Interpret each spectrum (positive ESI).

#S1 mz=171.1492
55.0549 ... 8 = C4H7+ / 69.0704 ... 3 / 72.0450 ... 85 = C3H6NO+ (C6H13N lost) / 83.0860 ... 28 = C6H11+ (C3H8N2O lost) / 86.0966 ... 4 / 87.0445 ... 3 / 89.0714 ... 100 = C3H9N2O+ (C6H10 lost) / 100.1122 ... 7 = C6H14N+ (C3H5NO lost) / 123.0169 ... 2 / 143.0860 ... 4 / 156.0934 ... 19 / 171.1492 ... 82 = C9H19N2O+ (precursor)
Assignment: Likely formula C9H18N2O ([M+H]+, ion C9H19N2O+). Retention time: 340 s.
Chance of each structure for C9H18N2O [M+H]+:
- 3-Cyclohexyl-1,1-dimethylurea, CN(C)C(=O)NC1CCCCC1, p=0.28
- something else, p=0.72

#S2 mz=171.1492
55.0549 ... 12 = C4H7+ / 69.0703 ... 4 / 72.0449 ... 96 = C3H6NO+ (C6H13N lost) / 83.0860 ... 26 = C6H11+ (C3H8N2O lost) / 86.0967 ... 3 / 89.0714 ... 100 = C3H9N2O+ (C6H10 lost) / 100.1123 ... 7 = C6H14N+ (C3H5NO lost) / 126.0908 ... 3 / 156.0937 ... 6 / 171.1491 ... 84 = C9H19N2O+ (precursor)
Assignment: Likely formula C9H18N2O ([M+H]+, ion C9H19N2O+). Retention time: 335 s.
Chance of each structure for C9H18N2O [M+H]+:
- 3-Cyclohexyl-1,1-dimethylurea, CN(C)C(=O)NC1CCCCC1, p=0.28
- something else, p=0.72

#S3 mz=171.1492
55.0550 ... 11 = C4H7+ / 69.0701 ... 3 / 72.0450 ... 90 = C3H6NO+ (C6H13N lost) / 72.0812 ... 3 / 83.0860 ... 25 = C6H11+ (C3H8N2O lost) / 86.0969 ... 4 = C5H12N+ (C4H7NO lost) / 89.0714 ... 100 = C3H9N2O+ (C6H10 lost) / 100.1124 ... 5 = C6H14N+ (C3H5NO lost) / 126.0915 ... 2 / 135.8581 ... 2 / 171.1491 ... 77 = C9H19N2O+ (precursor)
Assignment: Likely formula C9H18N2O ([M+H]+, ion C9H19N2O+). Retention time: 329 s.
Chance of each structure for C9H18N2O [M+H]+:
- 3-Cyclohexyl-1,1-dimethylurea, CN(C)C(=O)NC1CCCCC1, p=0.28
- something else, p=0.72

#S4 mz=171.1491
55.0549 ... 13 = C4H7+ / 62.9462 ... 2 / 69.0705 ... 6 = C5H9+ / 72.0450 ... 88 = C3H6NO+ (C6H13N lost) / 83.0860 ... 28 = C6H11+ (C3H8N2O lost) / 86.0965 ... 3 / 89.0714 ... 100 = C3H9N2O+ (C6H10 lost) / 95.0865 ... 3 / 100.1125 ... 14 = C6H14N+ (C3H5NO lost) / 171.1490 ... 86 = C9H19N2O+ (precursor)
Assignment: Likely formula C9H18N2O ([M+H]+, ion C9H19N2O+). Retention time: 351 s.
Chance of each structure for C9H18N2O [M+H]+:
- 3-Cyclohexyl-1,1-dimethylurea, CN(C)C(=O)NC1CCCCC1, p=0.28
- something else, p=0.72

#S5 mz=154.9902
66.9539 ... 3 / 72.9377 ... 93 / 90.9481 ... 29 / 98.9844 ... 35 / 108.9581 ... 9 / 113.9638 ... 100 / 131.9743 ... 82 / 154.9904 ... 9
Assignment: Reads as inorganic or metal-containing ion. Retention time: 336 s.

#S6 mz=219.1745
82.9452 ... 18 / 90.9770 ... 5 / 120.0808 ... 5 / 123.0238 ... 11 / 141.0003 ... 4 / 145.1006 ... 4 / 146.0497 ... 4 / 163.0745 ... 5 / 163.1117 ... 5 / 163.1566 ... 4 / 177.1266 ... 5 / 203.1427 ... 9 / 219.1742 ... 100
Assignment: Losses from the precursor: C3H6 to 177.1266, C4H8 to 163.1117. Low-mass fragments fit 163.1117 C11H15O+. Retention time: 329 s.

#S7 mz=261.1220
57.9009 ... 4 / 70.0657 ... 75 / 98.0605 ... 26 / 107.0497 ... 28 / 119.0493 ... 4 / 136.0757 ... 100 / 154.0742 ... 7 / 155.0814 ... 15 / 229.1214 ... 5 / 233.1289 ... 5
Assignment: Low-mass fragments fit 155.0814 C7H11N2O2+, 136.0757 C8H10NO+, 107.0497 C7H7O+, 98.0605 C5H8NO+. Often a marker: 136.0757 (tyrosine immonium); isomers are possible. Retention time: 334 s.

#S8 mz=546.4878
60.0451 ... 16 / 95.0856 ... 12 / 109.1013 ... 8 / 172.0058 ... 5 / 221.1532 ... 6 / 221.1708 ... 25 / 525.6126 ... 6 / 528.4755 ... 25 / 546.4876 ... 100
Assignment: Tentative composition C35H64NO3+. Retention time: 334 s.

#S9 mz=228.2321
57.0564 ... 2 / 57.0706 ... 11 = C4H9+ / 67.0548 ... 1 = C5H7+ / 69.0703 ... 3 = C5H9+ / 71.0861 ... 7 = C5H11+ / 74.0604 ... 5 = C3H8NO+ / 83.0858 ... 2 = C6H11+ / 85.1015 ... 2 = C6H13+ / 88.0761 ... 15 = C4H10NO+ / 90.9768 ... 4 / 91.9806 ... 2 / 95.0861 ... 2 = C7H11+ / 102.0916 ... 10 = C5H12NO+ / 116.1067 ... 3 = C6H14NO+ / 121.0271 ... 1 / 122.0682 ... 2 / 130.1222 ... 2 = C7H16NO+ (C7H14 lost) / 182.0512 ... 1 / 219.1943 ... 2 / 219.2203 ... 8 / 222.8566 ... 1 / 228.2320 ... 100 = C14H30NO+ (precursor)
Assignment: [M+H]+ of C14H29NO; probably Tetradecanamide, CCCCCCCCCCCCCC(N)=O or a near isomer. Likely class: Fatty Acyls. Retention time: 353 s.
Chance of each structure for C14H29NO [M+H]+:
- Tetradecanamide, CCCCCCCCCCCCCC(N)=O, p=0.89
- something else, p=0.11

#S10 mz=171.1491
53.0686 ... 3 / 55.0549 ... 6 = C4H7+ / 72.0450 ... 95 = C3H6NO+ (C6H13N lost) / 83.0861 ... 23 = C6H11+ (C3H8N2O lost) / 86.0960 ... 4 = C5H12N+ (C4H7NO lost) / 89.0714 ... 100 = C3H9N2O+ (C6H10 lost) / 100.1123 ... 22 = C6H14N+ (C3H5NO lost) / 153.9131 ... 4 / 171.1491 ... 88 = C9H19N2O+ (precursor)
Assignment: Likely formula C9H18N2O ([M+H]+, ion C9H19N2O+). Retention time: 365 s.
Chance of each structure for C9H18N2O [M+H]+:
- 3-Cyclohexyl-1,1-dimethylurea, CN(C)C(=O)NC1CCCCC1, p=0.28
- something else, p=0.72

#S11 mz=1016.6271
112.9549 ... 4 / 320.2303 ... 12 / 346.2002 ... 2 / 363.2372 ... 2 / 365.2515 ... 4 = C14H33N6O5+ / 366.2372 ... 2 / 368.1806 ... 3 / 375.2740 ... 2 / 391.2676 ... 17 / 453.2302 ... 2 / 463.2525 ... 6 / 481.2632 ... 11 / 544.3748 ... 2 / 594.3457 ... 9 / 629.4195 ... 4 = C39H58NaO5+ / 643.4398 ... 6 / 693.4151 ... 6 / 700.4653 ... 5 / 707.4301 ... 3 / 714.4772 ... 7 / 772.4502 ... 4 = C40H62N5O10+ / 786.4636 ... 4 / 790.4594 ... 4 / 804.4709 ... 4 / 903.5479 ... 3 / 917.5574 ... 4 = C45H78N6NaO12+ (C5H9NO lost) / 944.6379 ... 2 / 1016.6241 ... 100 = C50H87N7NaO13+ (precursor)
Assignment: Tentatively CC(C)CCCCCCCC1CC(=O)NC(CCC(=O)O)C(=O)NC(CC(C)C)C(=O)NC(CC(C)C)C(=O)NC(C(C)C)C(=O)NC(CC(=O)O)C(=O)NC(CC(C)C)C(=O)NC(C(C)C)C(=O)O1 or a related isomer (C50H87N7O13, [M+Na]+). Likely class: Peptidomimetics. Retention time: 367 s.
Chance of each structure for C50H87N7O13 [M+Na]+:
- CC(C)CCCCCCCC1CC(=O)NC(CCC(=O)O)C(=O)NC(CC(C)C)C(=O)NC(CC(C)C)C(=O)NC(C(C)C)C(=O)NC(CC(=O)O)C(=O)NC(CC(C)C)C(=O)NC(C(C)C)C(=O)O1, p=0.43
- CCC(C)CCCCCCC1CC(=O)NC(CCC(=O)O)C(=O)NC(CC(C)C)C(=O)NC(CC(C)C)C(=O)NC(C(C)C)C(=O)NC(CC(=O)O)C(=O)NC(CC(C)C)C(=O)NC(C(C)C)C(=O)O1, p=0.06
- something else, p=0.51

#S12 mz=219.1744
67.0551 ... 4 = C5H7+ / 69.0705 ... 5 = C5H9+ / 81.0707 ... 4 = C6H9+ / 82.9453 ... 33 / 90.9772 ... 8 / 93.0699 ... 6 = C7H9+ / 107.0864 ... 6 = C8H11+ / 119.0856 ... 6 = C9H11+ / 135.1164 ... 5 = C10H15+ (C5H8O lost) / 145.1007 ... 6 = C11H13+ (C4H10O lost) / 161.1316 ... 6 / 163.1099 ... 5 / 182.0735 ... 4 / 203.1428 ... 18 = C14H19O+ (CH4 lost) / 219.1743 ... 100 = C15H23O+ (precursor)
Assignment: Ion formula C15H23O+; adduct and structure open. Retention time: 337 s.
Chance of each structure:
- 3,5-Di-tert-butyl-4-hydroxybenzyl alcohol, CC(C)(C)c1cc(CO)cc(C(C)(C)C)c1O as [M+H-H2O]+, p=0.30
- 3,5-Di-tert-butylbenzaldehyde, CC(C)(C)c1cc(C=O)cc(C(C)(C)C)c1 as [M+H]+, p=0.07
- something else, p=0.63

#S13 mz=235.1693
57.0705 ... 43 = C4H9+ from *C(C)(C)C / 81.0704 ... 4 = C6H9+ / 85.0725 ... 2 / 95.0858 ... 5 = C7H11+ / 109.1012 ... 3 = C8H13+ / 118.0488 ... 3 / 126.8857 ... 3 / 179.1070 ... 32 = C11H15O2+ from *c1cc(C=O)cc(C(C)(C)C)c1O / 217.1943 ... 3 / 235.1691 ... 100 = C15H23O2+ (precursor)
Assignment: Likely 3,5-Ditert-butyl-4-hydroxybenzaldehyde, CC(C)(C)c1cc(C=O)cc(C(C)(C)C)c1O (C15H22O2, [M+H]+). Retention time: 344 s.
Chance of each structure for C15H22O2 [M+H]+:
- 3,5-Ditert-butyl-4-hydroxybenzaldehyde, CC(C)(C)c1cc(C=O)cc(C(C)(C)C)c1O, p=0.86
- 3,5-Di-tert-butylsalicylaldehyde, CC(C)(C)c1cc(C=O)c(O)c(C(C)(C)C)c1, p=0.06
- something else, p=0.08

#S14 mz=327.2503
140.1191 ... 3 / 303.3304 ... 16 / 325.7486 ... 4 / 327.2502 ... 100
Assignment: Ion formula C17H36NaO4+; adduct and structure open. This ion alone may not settle the call. Retention time: 369 s.

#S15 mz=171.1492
55.0550 ... 12 = C4H7+ / 69.0705 ... 4 = C5H9+ / 72.0450 ... 93 = C3H6NO+ (C6H13N lost) / 72.0812 ... 6 = C4H10N+ (C5H9NO lost) / 83.0859 ... 27 = C6H11+ (C3H8N2O lost) / 86.0966 ... 3 / 89.0714 ... 100 = C3H9N2O+ (C6H10 lost) / 100.1124 ... 12 = C6H14N+ (C3H5NO lost) / 111.0725 ... 2 / 142.9642 ... 2 / 155.8185 ... 2 / 171.1491 ... 89 = C9H19N2O+ (precursor)
Assignment: Likely formula C9H18N2O ([M+H]+, ion C9H19N2O+). Retention time: 346 s.
Chance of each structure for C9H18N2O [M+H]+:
- 3-Cyclohexyl-1,1-dimethylurea, CN(C)C(=O)NC1CCCCC1, p=0.28
- something else, p=0.72

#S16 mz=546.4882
60.0451 ... 18 = C2H6NO+ / 81.0703 ... 9 = C6H9+ / 95.0860 ... 11 = C7H11+ / 107.0863 ... 7 = C8H11+ / 109.1014 ... 9 = C8H13+ / 128.9925 ... 6 / 150.8516 ... 5 / 191.1802 ... 6 = C14H23+ / 221.1102 ... 28 / 322.2742 ... 5 = C20H36NO2+ / 374.1642 ... 5 / 528.4775 ... 27 = C35H62NO2+ (H2O lost) / 546.4873 ... 100 = C35H64NO3+ (precursor)
Assignment: Tentative composition C35H64NO3+. Retention time: 345 s.

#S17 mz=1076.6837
109.0083 ... 17 / 238.1761 ... 12 / 281.1844 ... 19 = C13H26N2NaO3+ / 320.2291 ... 40 = C13H30N5O4+ / 365.2519 ... 46 / 366.2540 ... 16 / 391.2662 ... 100 = C16H35N6O5+ / 409.1290 ... 28 / 410.1343 ... 27 / 448.7198 ... 19 / 463.2539 ... 44 / 576.3983 ... 15 / 613.4605 ... 16 = C40H62NaO3+ / 675.4661 ... 19 / 721.3013 ... 13 = C30H46N6NaO13+ / 721.4395 ... 76 / 746.4996 ... 52 / 818.4914 ... 65 / 850.5087 ... 13 = C44H72N3O13+ / 864.4380 ... 16 / 1058.6000 ... 56
Assignment: Tentative composition C53H95N7NaO14+. This ion alone may not settle the call. Retention time: 366 s.

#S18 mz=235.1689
57.0706 ... 31 = C4H9+ from *C(C)(C)C / 88.0594 ... 5 / 88.0655 ... 5 / 95.0855 ... 7 = C7H11+ / 109.1015 ... 8 = C8H13+ / 119.0858 ... 6 = C9H11+ / 133.1004 ... 7 = C10H13+ / 179.1067 ... 100 = C11H15O2+ from *c1cc(C=O)cc(C(C)(C)C)c1O / 224.8072 ... 15 / 235.1688 ... 81 = C15H23O2+ (precursor)
Assignment: Likely 3,5-Ditert-butyl-4-hydroxybenzaldehyde, CC(C)(C)c1cc(C=O)cc(C(C)(C)C)c1O (C15H22O2, [M+H]+). Retention time: 330 s.
Chance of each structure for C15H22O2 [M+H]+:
- 3,5-Ditert-butyl-4-hydroxybenzaldehyde, CC(C)(C)c1cc(C=O)cc(C(C)(C)C)c1O, p=0.85
- 3,5-Di-tert-butylsalicylaldehyde, CC(C)(C)c1cc(C=O)c(O)c(C(C)(C)C)c1, p=0.06
- something else, p=0.09

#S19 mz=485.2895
91.0546 ... 20 = C7H7+ benzyl/tropylium / 105.0701 ... 12 = C8H9+ / 133.1012 ... 100 = C10H13+ / 147.0805 ... 4 / 219.1818 ... 3 / 219.2083 ... 1
Assignment: Likely CCCc1ccc(C2OC(C(O)CO)C3OC(c4ccc(CCC)cc4)OC(CCC)C3O2)cc1 (C29H40O6, [M+H]+). Likely class: Benzene and substituted derivatives. Retention time: 365 s.
Chance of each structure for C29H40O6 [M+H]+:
- CCCc1ccc(C2OC(C(O)CO)C3OC(c4ccc(CCC)cc4)OC(CCC)C3O2)cc1, p=0.87
- something else, p=0.13

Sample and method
Species: Bacillus subtilis
Acquired on: Q Exactive HF
Preparation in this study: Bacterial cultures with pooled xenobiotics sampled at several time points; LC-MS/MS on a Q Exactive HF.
Time: time point 6
Method: Q Exactive HF
Data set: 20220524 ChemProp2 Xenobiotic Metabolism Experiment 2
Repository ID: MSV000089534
